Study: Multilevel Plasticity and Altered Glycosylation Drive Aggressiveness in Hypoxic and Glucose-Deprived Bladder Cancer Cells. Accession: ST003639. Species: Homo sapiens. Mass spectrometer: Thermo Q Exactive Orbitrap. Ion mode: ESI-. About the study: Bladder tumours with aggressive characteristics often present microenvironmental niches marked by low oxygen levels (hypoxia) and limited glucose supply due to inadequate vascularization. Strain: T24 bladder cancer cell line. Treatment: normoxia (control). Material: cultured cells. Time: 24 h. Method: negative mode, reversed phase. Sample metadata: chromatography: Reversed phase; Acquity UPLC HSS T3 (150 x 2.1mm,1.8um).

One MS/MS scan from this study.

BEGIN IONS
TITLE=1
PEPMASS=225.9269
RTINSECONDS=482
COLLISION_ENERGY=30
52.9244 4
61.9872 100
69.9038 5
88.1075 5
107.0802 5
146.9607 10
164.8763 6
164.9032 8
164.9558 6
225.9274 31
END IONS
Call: Likely inorganic or metal-containing ion. This scan alone may not settle the call.
